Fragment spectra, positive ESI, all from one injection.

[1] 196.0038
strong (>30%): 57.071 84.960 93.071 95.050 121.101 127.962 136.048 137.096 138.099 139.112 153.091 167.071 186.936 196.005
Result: Best ion formula, uncertain: C6H7NNaO3S+. Another ion of the same compound would help confirm this.

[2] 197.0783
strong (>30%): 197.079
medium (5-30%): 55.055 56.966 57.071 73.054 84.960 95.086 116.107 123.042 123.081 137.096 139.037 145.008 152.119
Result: C8H14NaO4+; most likely C8H14O4 as [M+Na]+. No structure assigned.

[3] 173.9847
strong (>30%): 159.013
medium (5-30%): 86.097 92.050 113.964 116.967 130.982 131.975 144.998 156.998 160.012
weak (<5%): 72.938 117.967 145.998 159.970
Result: Reads as inorganic or metal-containing ion.

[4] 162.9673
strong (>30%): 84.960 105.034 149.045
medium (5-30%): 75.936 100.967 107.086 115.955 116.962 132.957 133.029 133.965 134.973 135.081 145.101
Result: Reads as inorganic or metal-containing ion.

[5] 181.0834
strong (>30%): 123.042 [C5H8NaO2+] 181.084 [C8H14NaO3+ precursor]
medium (5-30%): 84.960 123.081 [C8H11O+] 159.013
weak (<5%): 121.101 139.076 158.017 163.039 163.075
Result: Best ion formula, uncertain: C8H14NaO3+.
Candidates for C8H14O3 [M+Na]+, with the chance of each: 1-hydroxypropyl 2-methylbut-2-enoate, CC=C(C)C(=O)OC(O)CC: 27% | 4-hydroxy-4-methylheptane-2,6-dione, CC(=O)CC(C)(O)CC(C)=O: 9% | 1-hydroxypropyl 3-methylbut-2-enoate, CCC(O)OC(=O)C=C(C)C: 7% | 6-hydroxy-6-methylheptane-2,4-dione, CC(=O)CC(=O)CC(C)(C)O: 6% | other: 51%

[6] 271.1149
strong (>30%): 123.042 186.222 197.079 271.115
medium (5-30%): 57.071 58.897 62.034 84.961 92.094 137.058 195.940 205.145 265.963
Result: Best ion formula, uncertain: C11H20NaO6+. The call may need more than this one scan.

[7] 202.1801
strong (>30%): 102.092 [C5H12NO+] 202.180 [C11H24NO2+ precursor]
medium (5-30%): 62.061 [C2H8NO+]
weak (<5%): 57.071 84.081 84.960 85.065 [C5H9O+] 123.117 [C9H15+] 146.118
Result: Likely 4-Hydroxy-1-(2-hydroxyethyl)-2,2,6,6-tetramethylpiperidine, CC1(C)CC(O)CC(C)(C)N1CCO (C11H23NO2, [M+H]+). Class: Piperidines.
Candidates for C11H23NO2 [M+H]+, with the chance of each: 4-Hydroxy-1-(2-hydroxyethyl)-2,2,6,6-tetramethylpiperidine, CC1(C)CC(O)CC(C)(C)N1CCO: 78% | 1-(2-hydroxyethyl)-2,2,5,6-tetramethylpiperidin-4-ol, CC1C(O)CC(C)(C)N(CCO)C1C: 4% | 1-(2-hydroxyethyl)-2,2,5,5-tetramethylpiperidin-4-ol, CC1(C)CN(CCO)C(C)(C)CC1O: 4% | other: 14%

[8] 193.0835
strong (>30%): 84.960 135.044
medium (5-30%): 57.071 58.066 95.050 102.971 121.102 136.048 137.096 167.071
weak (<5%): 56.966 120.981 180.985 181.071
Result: Low-mass fragments fit 121.102 C9H13+, 95.050 C6H7O+.

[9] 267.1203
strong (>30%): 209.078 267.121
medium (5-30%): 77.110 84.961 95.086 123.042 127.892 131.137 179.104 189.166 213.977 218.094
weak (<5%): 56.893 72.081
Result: Low-mass fragments fit 95.086 C7H11+, 72.081 C4H10N+.

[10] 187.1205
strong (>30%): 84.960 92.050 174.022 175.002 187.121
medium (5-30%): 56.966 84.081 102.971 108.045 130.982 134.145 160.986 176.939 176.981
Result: Low-mass fragments fit 92.050 C6H6N+, 84.081 C5H10N+.

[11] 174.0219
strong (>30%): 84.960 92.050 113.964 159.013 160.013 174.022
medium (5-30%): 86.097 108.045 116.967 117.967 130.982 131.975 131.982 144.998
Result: C6H8NO3S+; most likely C6H7NO3S as [M+H]+. No structure assigned.

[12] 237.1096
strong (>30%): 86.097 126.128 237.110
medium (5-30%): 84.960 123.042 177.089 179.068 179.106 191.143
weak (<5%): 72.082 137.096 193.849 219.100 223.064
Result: Losses from the precursor: C2H4O2 to 177.089. Low-mass fragments fit 137.096 C9H13O+.

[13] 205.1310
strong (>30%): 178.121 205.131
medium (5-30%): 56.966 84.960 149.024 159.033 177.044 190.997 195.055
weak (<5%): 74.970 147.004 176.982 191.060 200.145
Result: Best ion formula, uncertain: C10H18N2NaO+.

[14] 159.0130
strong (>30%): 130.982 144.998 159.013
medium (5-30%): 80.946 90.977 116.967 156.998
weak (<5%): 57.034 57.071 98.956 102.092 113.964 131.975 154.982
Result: Reads as inorganic or metal-containing ion.

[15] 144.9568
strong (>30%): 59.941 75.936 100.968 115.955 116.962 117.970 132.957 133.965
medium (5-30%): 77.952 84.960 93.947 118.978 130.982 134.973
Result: Reads as inorganic or metal-containing ion.

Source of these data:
MS platform: Q Exactive
Preparation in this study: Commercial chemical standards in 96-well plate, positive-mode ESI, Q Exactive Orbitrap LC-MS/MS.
Material: ANILINE-2-SULFONATE
Method: positive ESI, Q Exactive Orbitrap
Run type: standard
Title: MSMS-Chooser - GNPS00005
